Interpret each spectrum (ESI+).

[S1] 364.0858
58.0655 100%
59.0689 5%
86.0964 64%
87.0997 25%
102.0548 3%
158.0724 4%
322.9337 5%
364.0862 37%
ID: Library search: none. Candidate ion formulas, none certain: C17H16ClFN3O3+ (score 0.12, explains 62%). Fragments with one fitting formula: 86.0964 C5H12N+, 58.0655 C3H8N+. Retention 0.6 min.

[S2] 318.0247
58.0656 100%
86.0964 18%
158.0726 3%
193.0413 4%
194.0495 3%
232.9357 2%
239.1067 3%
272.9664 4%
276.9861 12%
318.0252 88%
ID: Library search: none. Formula: undetermined. Fragments with one fitting formula: 86.0964 C5H12N+, 58.0656 C3H8N+. Retention 0.7 min.

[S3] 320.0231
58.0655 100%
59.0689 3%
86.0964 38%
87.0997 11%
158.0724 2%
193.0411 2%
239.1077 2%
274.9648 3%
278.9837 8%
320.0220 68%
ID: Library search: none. Formula: undetermined. Fragments with one fitting formula: 86.0964 C5H12N+, 58.0655 C3H8N+. Retention 0.7 min.

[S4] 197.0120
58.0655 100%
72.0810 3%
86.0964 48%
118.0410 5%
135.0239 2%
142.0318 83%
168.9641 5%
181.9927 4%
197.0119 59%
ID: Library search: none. Formula: undetermined. Retention 0.7 min.

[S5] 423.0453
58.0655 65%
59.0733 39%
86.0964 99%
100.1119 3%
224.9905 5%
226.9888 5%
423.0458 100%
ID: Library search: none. Candidate ion formulas, none certain: C12H15N4O11S+ (score 0.63, explains 100%). The first would be C12H14N4O11S as [M+H]+. Fragments with one fitting formula: 86.0964 C5H12N+, 58.0655 C3H8N+. Retention 0.7 min.

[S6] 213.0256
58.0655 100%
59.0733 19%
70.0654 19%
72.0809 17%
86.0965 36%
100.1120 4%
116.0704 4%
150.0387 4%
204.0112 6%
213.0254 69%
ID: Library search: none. Formula: undetermined. Fragments with one fitting formula: 58.0655 C3H8N+. Retention 0.9 min.

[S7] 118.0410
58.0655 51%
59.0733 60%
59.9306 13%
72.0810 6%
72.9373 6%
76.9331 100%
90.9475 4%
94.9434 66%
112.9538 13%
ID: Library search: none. Formula: undetermined. Fragments with one fitting formula: 58.0655 C3H8N+. Retention 0.9 min.

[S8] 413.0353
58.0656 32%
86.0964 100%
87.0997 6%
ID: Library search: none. Formula: undetermined. Fragments with one fitting formula: 86.0964 C5H12N+, 58.0656 C3H8N+. Retention 1.0 min.

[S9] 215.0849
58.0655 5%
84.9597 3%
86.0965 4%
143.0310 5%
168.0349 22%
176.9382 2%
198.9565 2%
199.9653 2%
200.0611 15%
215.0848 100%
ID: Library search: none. Candidate ion formulas, none certain: C9H15N2O2S+ (score 0.45, explains 61%). Fragments with one fitting formula: 86.0965 C5H12N+, 58.0655 C3H8N+. Retention 1.0 min.

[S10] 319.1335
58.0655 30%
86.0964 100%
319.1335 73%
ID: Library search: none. Formula: undetermined. Fragments with one fitting formula: 86.0964 C5H12N+, 58.0655 C3H8N+. Retention 1.1 min.

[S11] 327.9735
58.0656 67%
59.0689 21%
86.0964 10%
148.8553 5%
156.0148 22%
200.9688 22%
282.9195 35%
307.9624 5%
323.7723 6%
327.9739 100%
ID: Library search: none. Formula: undetermined. Fragments with one fitting formula: 86.0964 C5H12N+, 58.0656 C3H8N+. Retention 1.1 min.

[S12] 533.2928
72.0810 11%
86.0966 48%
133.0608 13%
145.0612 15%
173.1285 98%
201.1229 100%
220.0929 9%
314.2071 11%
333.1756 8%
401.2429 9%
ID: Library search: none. Formula: undetermined. Fragments with one fitting formula: 173.1285 C8H17N2O2+, 86.0966 C5H12N+, 72.0810 C4H10N+. Retention 1.4 min.

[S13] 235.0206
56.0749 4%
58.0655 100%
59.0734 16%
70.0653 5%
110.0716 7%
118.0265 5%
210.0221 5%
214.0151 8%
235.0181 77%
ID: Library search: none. Candidate ion formulas, none certain: C7H11N2O3S2+ (score 0.18, explains 58%). Retention 1.5 min.

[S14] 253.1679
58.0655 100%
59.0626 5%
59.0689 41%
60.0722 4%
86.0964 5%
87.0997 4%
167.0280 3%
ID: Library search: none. Formula: undetermined. Fragments with one fitting formula: 86.0964 C5H12N+, 58.0655 C3H8N+. Retention 1.5 min.

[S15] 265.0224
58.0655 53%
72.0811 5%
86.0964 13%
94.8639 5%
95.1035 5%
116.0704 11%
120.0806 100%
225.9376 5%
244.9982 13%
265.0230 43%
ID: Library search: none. Candidate ion formulas, none certain: C8H10ClN2O6+ (score 0.16, explains 59%). Fragments with one fitting formula: 116.0704 C5H10NO2+, 58.0655 C3H8N+. Retention 1.6 min.

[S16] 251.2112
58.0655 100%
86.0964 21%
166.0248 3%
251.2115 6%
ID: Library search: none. Candidate ion formulas, none certain: C15H27N2O+ (score 0.24, explains 77%). Fragments with one fitting formula: 86.0964 C5H12N+, 58.0655 C3H8N+. Retention 1.8 min.

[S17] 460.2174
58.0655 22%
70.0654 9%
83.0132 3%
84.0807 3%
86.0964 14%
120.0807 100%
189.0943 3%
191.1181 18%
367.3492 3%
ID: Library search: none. Formula: undetermined. Fragments with one fitting formula: 120.0807 C8H10N+, 86.0964 C5H12N+, 70.0654 C4H8N+, 58.0655 C3H8N+. Retention 2.0 min.

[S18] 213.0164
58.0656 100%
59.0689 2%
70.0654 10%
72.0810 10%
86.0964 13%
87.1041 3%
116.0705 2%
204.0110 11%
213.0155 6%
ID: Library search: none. Formula: undetermined. Fragments with one fitting formula: 58.0656 C3H8N+. Retention 2.1 min.

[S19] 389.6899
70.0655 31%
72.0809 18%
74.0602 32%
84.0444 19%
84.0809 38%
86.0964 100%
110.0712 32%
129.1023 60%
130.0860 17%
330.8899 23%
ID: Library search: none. Formula: undetermined. Fragments with one fitting formula: 130.0860 C6H12NO2+, 129.1023 C6H13N2O+, 110.0712 C5H8N3+, 86.0964 C5H12N+, 84.0809 C5H10N+, 84.0444 C4H6NO+, 74.0602 C3H8NO+, 72.0809 C4H10N+, 70.0655 C4H8N+. Retention 2.2 min.

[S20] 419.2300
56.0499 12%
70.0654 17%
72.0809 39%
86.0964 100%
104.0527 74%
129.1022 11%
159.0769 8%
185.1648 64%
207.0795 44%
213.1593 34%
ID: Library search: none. Formula: undetermined. Fragments with one fitting formula: 129.1022 C6H13N2O+, 86.0964 C5H12N+, 72.0809 C4H10N+, 70.0654 C4H8N+, 56.0499 C3H6N+. Retention 2.2 min.

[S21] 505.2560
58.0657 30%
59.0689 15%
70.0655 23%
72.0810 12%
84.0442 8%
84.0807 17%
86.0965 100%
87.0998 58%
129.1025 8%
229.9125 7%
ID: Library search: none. Formula: undetermined. Fragments with one fitting formula: 129.1025 C6H13N2O+, 86.0965 C5H12N+, 84.0807 C5H10N+, 84.0442 C4H6NO+, 72.0810 C4H10N+, 70.0655 C4H8N+. Retention 2.4 min.

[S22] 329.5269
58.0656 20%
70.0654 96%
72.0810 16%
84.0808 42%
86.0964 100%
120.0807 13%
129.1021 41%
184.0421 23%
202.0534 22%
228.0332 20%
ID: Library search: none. Formula: undetermined. Fragments with one fitting formula: 129.1021 C6H13N2O+, 120.0807 C8H10N+, 86.0964 C5H12N+, 84.0808 C5H10N+, 72.0810 C4H10N+, 70.0654 C4H8N+. Retention 2.5 min.

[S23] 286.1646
70.0653 7% = C4H8N+
80.0495 9% = C5H6N+
81.0699 7% = C6H9+
114.0548 10% = C5H8NO2+
121.1012 7% = C9H13+
123.0802 5% = C8H11O+
126.0548 40% = C6H8NO2+
196.1329 10% = C11H18NO2+
224.1279 10% = C12H18NO3+
242.1385 100% = C12H20NO4+
ID: Ion formula probably C14H24NO5+. (p = 0.78). Retention 2.6 min.

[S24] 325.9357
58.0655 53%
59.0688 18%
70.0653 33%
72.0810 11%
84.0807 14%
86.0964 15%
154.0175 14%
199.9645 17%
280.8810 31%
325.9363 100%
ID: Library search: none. Formula: undetermined. Fragments with one fitting formula: 86.0964 C5H12N+, 84.0807 C5H10N+, 72.0810 C4H10N+, 70.0653 C4H8N+, 58.0655 C3H8N+. Retention 2.6 min.

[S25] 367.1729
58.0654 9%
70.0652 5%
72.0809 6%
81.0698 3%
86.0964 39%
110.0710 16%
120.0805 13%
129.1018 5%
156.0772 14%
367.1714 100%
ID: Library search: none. Formula: undetermined. Fragments with one fitting formula: 129.1018 C6H13N2O+, 120.0805 C8H10N+, 110.0710 C5H8N3+, 86.0964 C5H12N+, 81.0698 C6H9+, 72.0809 C4H10N+, 70.0652 C4H8N+, 58.0654 C3H8N+. Retention 3.1 min.

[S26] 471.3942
70.0654 10% = C4H8N+
72.0809 2% = C4H10N+
84.0808 5% = C5H10N+
86.0965 12% = C5H12N+
129.1018 2% = C6H13N2O+
234.1846 4% = C15H24NO+
236.2013 2% = C15H26NO+
248.2012 3% = C16H26NO+
252.2317 3% = C16H30NO+
471.3940 100% = C30H51N2O2+ precursor
ID: Ion formula probably C30H51N2O2+. (p = 0.50). Retention 3.1 min.
Chance of each structure for C30H50N2O2 [M+H]+: Petrosin, CC1CN2CCCC3CCCCCC4C(=O)C(C)CN5CCCC(CCCCCC(C1=O)C32)C45 23%; not listed 77%

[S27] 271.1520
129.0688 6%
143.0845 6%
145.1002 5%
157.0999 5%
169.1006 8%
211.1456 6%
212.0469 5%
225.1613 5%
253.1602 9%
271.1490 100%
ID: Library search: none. Formula: undetermined. Fragments with one fitting formula: 169.1006 C13H13+. Retention 3.2 min.

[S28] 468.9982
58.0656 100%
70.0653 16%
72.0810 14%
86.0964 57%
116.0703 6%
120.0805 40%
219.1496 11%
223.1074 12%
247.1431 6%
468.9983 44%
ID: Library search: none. Formula: undetermined. Fragments with one fitting formula: 120.0805 C8H10N+, 116.0703 C5H10NO2+, 86.0964 C5H12N+, 72.0810 C4H10N+, 70.0653 C4H8N+, 58.0656 C3H8N+. Retention 3.3 min.

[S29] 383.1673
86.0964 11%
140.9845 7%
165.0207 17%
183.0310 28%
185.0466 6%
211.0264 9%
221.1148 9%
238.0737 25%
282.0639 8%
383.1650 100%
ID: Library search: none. Formula: undetermined. Neutral losses: C6H10O5 to 221.1148. Fragments with one fitting formula: 86.0964 C5H12N+. Retention 3.3 min.

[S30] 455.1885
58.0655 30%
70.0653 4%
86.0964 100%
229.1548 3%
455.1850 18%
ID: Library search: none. Formula: undetermined. Fragments with one fitting formula: 86.0964 C5H12N+, 58.0655 C3H8N+. Retention 3.3 min.

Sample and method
Source given for the study: environmental samples
Mass spectrometer: Q Exactive
Method: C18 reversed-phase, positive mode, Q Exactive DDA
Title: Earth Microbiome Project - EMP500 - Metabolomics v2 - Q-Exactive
